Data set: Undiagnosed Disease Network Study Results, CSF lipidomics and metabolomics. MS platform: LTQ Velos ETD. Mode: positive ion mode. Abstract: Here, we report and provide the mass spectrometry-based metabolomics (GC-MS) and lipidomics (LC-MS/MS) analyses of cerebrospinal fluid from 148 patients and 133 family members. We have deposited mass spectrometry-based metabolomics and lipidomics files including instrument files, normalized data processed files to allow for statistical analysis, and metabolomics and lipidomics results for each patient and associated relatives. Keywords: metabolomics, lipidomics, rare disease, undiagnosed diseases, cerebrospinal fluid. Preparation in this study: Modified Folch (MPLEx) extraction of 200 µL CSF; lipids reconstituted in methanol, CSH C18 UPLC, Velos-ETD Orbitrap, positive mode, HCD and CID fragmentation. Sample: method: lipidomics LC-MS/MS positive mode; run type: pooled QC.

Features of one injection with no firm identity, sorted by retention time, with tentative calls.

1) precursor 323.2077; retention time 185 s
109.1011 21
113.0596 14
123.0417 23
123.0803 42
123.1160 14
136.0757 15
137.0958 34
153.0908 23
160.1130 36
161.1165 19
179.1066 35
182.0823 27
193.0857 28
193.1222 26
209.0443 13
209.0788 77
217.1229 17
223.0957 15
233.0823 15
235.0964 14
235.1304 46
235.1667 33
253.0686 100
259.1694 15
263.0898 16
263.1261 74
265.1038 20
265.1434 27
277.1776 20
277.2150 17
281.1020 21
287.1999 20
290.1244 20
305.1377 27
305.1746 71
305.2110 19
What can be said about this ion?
Small ions: 136.0757 C8H10NO+, 123.0803 C8H11O+, 113.0596 C6H9O2+, 109.1011 C8H13+. No confident formula. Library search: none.

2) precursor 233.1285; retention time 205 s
105.0698 1 C8H9+
119.0857 1 C9H11+
121.1008 1 C9H13+
122.0964 1 C8H12N+
132.0812 1 C9H10N+
134.0966 6 C9H12N+ (C4H5NO2 lost)
144.0809 2 C10H10N+ (C3H7NO2 lost)
147.0679 1
148.0756 1 C9H10NO+ (C4H7NO lost)
155.0857 1 C12H11+ (CH6N2O2 lost)
162.0915 10 C10H12NO+ (C3H5NO lost)
173.0961 1 C12H13O+ (CH4N2O lost)
173.1335 1
174.1156 1
175.0757 1 C11H11O2+ (C2H6N2 lost)
175.1120 1 C12H15O+ (CH2N2O lost)
187.1113 1
187.1480 1
189.1387 3 C12H17N2+ (CO2 lost)
191.1064 1 C12H15O2+ (CH2N2 lost)
191.1429 1
205.0975 13 C11H13N2O2+ (C2H4 lost)
215.1064 1
215.1437 1
233.1291 100 C13H17N2O2+ (precursor)
Which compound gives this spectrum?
Best ion formula, uncertain: C13H17N2O2+. This ion alone may not settle the call.

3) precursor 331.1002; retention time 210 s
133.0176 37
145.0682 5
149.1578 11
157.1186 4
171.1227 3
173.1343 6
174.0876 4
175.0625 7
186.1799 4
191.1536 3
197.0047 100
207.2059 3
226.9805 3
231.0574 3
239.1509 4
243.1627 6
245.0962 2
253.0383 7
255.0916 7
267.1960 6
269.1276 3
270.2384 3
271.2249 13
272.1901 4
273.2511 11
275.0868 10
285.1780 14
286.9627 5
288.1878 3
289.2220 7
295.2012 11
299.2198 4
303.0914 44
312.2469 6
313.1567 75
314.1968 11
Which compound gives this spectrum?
Best ion formula, uncertain: C18H19O4S+. This scan alone may not settle the call.

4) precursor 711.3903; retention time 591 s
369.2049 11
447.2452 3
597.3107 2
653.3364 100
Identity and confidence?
Formula candidates: C32H59N2O15+, score 0.14. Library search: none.

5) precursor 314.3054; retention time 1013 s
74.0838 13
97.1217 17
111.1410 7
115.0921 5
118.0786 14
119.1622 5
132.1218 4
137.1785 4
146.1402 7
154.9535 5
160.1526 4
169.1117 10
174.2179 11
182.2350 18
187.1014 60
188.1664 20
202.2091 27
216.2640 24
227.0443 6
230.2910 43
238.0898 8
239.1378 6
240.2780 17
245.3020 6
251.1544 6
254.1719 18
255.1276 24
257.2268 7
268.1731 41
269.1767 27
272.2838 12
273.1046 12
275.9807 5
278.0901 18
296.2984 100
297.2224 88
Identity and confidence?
Best ion formula, uncertain: C19H40NO2+.
